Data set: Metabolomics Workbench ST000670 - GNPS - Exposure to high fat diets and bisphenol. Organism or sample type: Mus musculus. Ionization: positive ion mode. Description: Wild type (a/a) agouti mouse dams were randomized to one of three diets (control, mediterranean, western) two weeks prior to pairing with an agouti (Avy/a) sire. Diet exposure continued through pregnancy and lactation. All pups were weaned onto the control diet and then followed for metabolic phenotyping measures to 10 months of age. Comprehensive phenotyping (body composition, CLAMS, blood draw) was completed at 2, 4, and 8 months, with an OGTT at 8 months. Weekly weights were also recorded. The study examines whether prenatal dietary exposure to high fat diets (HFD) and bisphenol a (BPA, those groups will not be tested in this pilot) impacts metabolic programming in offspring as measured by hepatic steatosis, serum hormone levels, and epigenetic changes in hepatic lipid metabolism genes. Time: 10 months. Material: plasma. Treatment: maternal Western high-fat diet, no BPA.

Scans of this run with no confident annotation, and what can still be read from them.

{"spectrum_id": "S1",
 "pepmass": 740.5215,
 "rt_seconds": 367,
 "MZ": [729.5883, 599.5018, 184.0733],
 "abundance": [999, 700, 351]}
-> Composition C41H75NO8P+; not identified further. Likely class: Glycerophospholipids. Estimated probability 0.95.
Assigned peaks: 599.5018 = C39H67O4+

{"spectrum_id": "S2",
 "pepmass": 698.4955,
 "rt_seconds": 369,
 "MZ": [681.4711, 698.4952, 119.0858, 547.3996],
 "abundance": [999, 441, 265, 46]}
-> Ion formula probably C42H68NO7+. Estimated probability 0.58.
Assigned peaks: 698.4952 = C42H68NO7+ precursor; 681.4711 = C42H65O7+ loss of NH3; 547.3996 = C33H55O6+; 119.0858 = C9H11+
Chance of each structure for C42H64O7 [M+NH4]+: CCCCCCCCCCCCCCCCCC(=O)OCC(O)C1OC(c2ccc(C)c(C)c2)OC2COC(c3ccc(C)c(C)c3)OC21: 14%; other: 86%

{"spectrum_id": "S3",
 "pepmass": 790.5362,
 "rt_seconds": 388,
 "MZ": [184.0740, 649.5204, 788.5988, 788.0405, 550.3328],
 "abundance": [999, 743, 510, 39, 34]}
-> Ion formula probably C45H77NO8P+. Likely class: Glycerophospholipids. Estimated probability 0.81.
Assigned peaks: 649.5204 = C43H69O4+

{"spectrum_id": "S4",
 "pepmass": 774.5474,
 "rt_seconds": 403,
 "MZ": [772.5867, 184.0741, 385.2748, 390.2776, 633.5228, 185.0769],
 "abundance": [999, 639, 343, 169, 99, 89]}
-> Ion formula probably C45H77NO7P+. Estimated probability 0.80.
Assigned peaks: 385.2748 = C25H37O3+

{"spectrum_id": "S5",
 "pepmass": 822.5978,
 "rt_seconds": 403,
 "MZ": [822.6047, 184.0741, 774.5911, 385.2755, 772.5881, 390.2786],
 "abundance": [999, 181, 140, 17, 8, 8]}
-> Ion formula probably C47H85NO8P+. A better scan would help confirm this. Estimated probability 0.73.
Assigned peaks: 822.6047 = C47H85NO8P+ precursor; 772.5881 = C43H83NO8P+ loss of C4H2; 385.2755 = C25H37O3+

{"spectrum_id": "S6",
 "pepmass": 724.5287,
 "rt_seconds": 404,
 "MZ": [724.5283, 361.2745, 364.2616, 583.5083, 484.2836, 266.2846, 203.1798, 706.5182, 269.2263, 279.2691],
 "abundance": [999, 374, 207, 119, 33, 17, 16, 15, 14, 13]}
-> A weak lead: PE O-36:5, C41H74NO7P, [M+H]+. Estimated probability 0.59.
Assigned peaks: 724.5283 = C41H75NO7P+ precursor; 583.5083 = C39H67O3+; 484.2836 = C25H43NO6P+; 364.2616 = C18H39NO4P+; 361.2745 = C23H37O3+; 266.2846 = C18H36N+; 203.1798 = C15H23+

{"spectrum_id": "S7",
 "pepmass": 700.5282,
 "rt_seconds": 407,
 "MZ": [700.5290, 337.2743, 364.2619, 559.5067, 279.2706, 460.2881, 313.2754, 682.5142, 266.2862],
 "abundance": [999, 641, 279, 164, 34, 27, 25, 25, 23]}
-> A weak lead: PE O-34:3, C39H74NO7P, [M+H]+. Estimated probability 0.58.
Assigned peaks: 700.5290 = C39H75NO7P+ precursor; 559.5067 = C37H67O3+; 364.2619 = C18H39NO4P+; 337.2743 = C21H37O3+; 279.2706 = C19H35O+

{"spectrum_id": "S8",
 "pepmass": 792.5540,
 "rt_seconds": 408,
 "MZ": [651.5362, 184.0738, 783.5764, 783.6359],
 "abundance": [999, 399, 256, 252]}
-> Ion formula probably C45H79NO8P+. A better scan would help confirm this. Estimated probability 0.75.
Assigned peaks: 651.5362 = C43H71O4+

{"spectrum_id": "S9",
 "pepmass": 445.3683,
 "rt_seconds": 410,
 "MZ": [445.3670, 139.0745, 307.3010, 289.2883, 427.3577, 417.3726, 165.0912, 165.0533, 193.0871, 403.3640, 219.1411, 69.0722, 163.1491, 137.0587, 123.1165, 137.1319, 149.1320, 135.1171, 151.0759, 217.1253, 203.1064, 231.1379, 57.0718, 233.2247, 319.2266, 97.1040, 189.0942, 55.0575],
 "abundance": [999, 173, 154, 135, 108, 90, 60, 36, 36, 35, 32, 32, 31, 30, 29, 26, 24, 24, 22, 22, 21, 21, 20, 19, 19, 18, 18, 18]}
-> Composition C29H49O3+; not identified further. Estimated probability 0.98.
Assigned peaks: 445.3670 = C29H49O3+ precursor; 427.3577 = C29H47O2+ loss of H2O; 417.3726 = C28H49O2+ loss of CO; 319.2266 = C20H31O3+; 307.3010 = C21H39O+; 289.2883 = C21H37+; 231.1379 = C15H19O2+; 203.1064 = C13H15O2+; 193.0871 = C11H13O3+; 165.0912 = C10H13O2+; 163.1491 = C12H19+; 151.0759 = C9H11O2+; 149.1320 = C11H17+; 137.1319 = C10H17+; 135.1171 = C10H15+; 123.1165 = C9H15+

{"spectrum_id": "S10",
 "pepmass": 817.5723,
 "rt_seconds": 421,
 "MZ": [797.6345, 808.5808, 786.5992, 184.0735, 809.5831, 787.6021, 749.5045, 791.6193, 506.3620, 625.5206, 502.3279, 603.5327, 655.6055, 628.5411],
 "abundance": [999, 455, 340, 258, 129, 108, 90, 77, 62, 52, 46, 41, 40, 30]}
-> Ion formula probably C46H83NaO8P+. This ion alone may not settle the call. Much of the strong signal is not assigned to this ion.

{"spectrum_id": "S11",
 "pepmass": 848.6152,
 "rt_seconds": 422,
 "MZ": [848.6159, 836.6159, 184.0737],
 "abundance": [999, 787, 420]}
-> Ion formula probably C49H87NO8P+.

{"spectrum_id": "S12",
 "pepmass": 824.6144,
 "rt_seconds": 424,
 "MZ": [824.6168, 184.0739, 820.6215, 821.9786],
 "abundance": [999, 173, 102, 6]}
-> Ion formula probably C47H87NO8P+.

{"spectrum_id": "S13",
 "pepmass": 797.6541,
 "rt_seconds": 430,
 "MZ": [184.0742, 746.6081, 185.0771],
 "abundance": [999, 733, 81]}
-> Likely formula C46H89N2O6P ([M+H]+, ion C46H90N2O6P+). Likely class: Sphingolipids. Estimated probability 0.81.
Assigned peaks: 746.6081 = C45H83N2O4P+•

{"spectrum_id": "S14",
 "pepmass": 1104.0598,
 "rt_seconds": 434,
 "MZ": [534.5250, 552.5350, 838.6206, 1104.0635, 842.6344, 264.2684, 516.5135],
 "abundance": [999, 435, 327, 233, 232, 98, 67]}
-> Ion formula probably C70H139N2O6+. A better scan would help confirm this. Much of the strong signal is not assigned to this ion.

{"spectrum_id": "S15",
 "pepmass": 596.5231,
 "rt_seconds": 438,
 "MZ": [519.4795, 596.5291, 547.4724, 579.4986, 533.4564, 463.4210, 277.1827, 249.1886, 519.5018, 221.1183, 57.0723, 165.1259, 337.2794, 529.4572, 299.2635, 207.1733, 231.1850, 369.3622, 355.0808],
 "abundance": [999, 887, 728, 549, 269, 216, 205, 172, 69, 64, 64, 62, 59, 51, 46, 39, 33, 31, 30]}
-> Ion formula probably C36H70NO5+. Estimated probability 0.62.
Assigned peaks: 596.5291 = C36H70NO5+ precursor; 579.4986 = C36H67O5+ loss of NH3; 547.4724 = C35H63O4+ loss of CH7NO; 533.4564 = C34H61O4+ loss of C2H9NO; 519.4795 = C34H63O3+ loss of C2H7NO2; 463.4210 = C33H53N+•; 221.1183 = C13H17O3+
